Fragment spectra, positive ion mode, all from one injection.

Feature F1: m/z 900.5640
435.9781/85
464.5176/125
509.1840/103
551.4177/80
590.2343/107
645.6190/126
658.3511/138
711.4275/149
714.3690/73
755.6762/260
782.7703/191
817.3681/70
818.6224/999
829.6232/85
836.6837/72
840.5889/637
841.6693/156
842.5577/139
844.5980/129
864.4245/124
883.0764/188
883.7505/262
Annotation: Best ion formula, uncertain: C47H83NO13P+. This scan alone may not settle the call. Elutes at 14.7 min.

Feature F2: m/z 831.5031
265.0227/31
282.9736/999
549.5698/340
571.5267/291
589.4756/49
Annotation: Best ion formula, uncertain: C41H77NaO13P+. This scan alone may not settle the call. Elutes at 14.8 min.

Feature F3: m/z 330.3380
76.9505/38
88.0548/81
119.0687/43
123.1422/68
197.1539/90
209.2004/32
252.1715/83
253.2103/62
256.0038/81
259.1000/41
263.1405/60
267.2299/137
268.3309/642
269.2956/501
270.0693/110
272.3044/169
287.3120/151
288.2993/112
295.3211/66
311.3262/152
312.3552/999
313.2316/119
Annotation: Best ion formula, uncertain: C20H44NO2+. Much of the strong signal is not assigned to this ion. Elutes at 14.8 min.

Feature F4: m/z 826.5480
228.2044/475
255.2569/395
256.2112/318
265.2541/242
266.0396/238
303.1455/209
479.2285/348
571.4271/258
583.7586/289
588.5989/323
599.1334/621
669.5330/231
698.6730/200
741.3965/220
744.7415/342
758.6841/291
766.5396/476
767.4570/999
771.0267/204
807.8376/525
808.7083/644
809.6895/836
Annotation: Best ion formula, uncertain: C41H81NO13P+. This ion alone may not settle the call. Elutes at 14.9 min.

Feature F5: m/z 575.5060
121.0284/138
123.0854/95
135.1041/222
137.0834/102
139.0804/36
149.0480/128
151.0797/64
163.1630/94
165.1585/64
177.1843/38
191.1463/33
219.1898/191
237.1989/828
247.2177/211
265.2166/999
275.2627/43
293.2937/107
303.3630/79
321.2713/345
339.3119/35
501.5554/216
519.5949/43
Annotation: Best ion formula, uncertain: C37H67O4+. This scan alone may not settle the call. Much of the strong signal is not assigned to this ion. Elutes at 14.9 min.

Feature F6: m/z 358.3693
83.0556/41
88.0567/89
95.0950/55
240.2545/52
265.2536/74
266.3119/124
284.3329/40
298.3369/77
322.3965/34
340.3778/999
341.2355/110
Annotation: Best ion formula, uncertain: C22H48NO2+. This scan alone may not settle the call. Elutes at 15.1 min.

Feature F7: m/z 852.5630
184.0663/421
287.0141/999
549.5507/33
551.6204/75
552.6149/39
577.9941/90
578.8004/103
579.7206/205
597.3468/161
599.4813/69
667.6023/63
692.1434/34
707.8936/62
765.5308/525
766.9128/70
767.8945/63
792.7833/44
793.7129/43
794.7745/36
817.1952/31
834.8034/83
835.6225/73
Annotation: Best ion formula, uncertain: C43H83NO13P+. Elutes at 15.1 min.

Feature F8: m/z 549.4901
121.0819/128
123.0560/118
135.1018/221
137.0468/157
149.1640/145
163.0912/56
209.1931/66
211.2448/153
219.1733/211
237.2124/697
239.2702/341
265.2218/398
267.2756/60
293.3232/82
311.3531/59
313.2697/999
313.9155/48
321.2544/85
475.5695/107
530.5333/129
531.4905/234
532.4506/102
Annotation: Best ion formula, uncertain: C35H65O4+. This scan alone may not settle the call. Much of the strong signal is not assigned to this ion. Elutes at 15.1 min.

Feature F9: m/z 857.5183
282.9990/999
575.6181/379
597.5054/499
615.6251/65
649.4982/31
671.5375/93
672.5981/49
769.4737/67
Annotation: A weak lead: PI 34:2, C43H79O13P, [M+Na]+. This scan alone may not settle the call. Estimated probability 0.67. Elutes at 15.2 min.
Peak formulas, by exact mass: 282.9990 = C9H9NaO7P+

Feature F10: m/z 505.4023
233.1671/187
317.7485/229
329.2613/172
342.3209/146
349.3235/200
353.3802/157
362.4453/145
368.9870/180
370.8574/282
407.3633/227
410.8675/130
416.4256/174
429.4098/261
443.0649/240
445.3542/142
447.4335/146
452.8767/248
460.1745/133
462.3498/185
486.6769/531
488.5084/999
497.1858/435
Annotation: Best ion formula, uncertain: C30H53N2O4+. This scan alone may not settle the call. Much of the strong signal is not assigned to this ion. Elutes at 15.2 min.

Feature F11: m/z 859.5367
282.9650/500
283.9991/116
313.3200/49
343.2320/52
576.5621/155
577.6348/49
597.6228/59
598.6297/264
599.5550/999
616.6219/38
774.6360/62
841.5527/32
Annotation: Best ion formula, uncertain: C50H76NaO10+. This scan alone may not settle the call. Elutes at 15.2 min.

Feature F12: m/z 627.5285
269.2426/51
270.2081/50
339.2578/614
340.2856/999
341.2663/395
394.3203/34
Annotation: Best ion formula, uncertain: C41H69O4+. The selected precursor is its M+2 isotope peak. Elutes at 15.3 min.

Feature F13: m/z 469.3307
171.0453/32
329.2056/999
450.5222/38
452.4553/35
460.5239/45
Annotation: Best ion formula, uncertain: C28H46NaO4+. This scan alone may not settle the call. Elutes at 15.3 min.

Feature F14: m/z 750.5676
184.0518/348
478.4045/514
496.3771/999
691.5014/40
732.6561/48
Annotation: A weak lead: PC 32:0;O, C40H80NO9P, [M+H]+. This scan alone may not settle the call. Estimated probability 0.54. Elutes at 15.4 min.
Peak formulas, by exact mass: 184.0518 = C12H8O2+•; 478.4045 = C26H57NO4P+; 496.3771 = C25H55NO6P+

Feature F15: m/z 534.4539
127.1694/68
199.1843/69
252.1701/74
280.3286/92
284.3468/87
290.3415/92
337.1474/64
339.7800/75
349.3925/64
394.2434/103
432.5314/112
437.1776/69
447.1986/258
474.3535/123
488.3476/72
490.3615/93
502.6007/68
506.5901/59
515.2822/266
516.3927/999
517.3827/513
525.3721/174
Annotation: Composition C33H60NO4+; not identified further. This scan alone may not settle the call. Much of the strong signal is not assigned to this ion. Elutes at 15.5 min.

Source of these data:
Source: Homo sapiens
Acquired on: LTQ Orbitrap Velos
This injection: treatment: viral protein NSP6 plasmid; strain: HEK293T; material: cells; time: 48 h
Project: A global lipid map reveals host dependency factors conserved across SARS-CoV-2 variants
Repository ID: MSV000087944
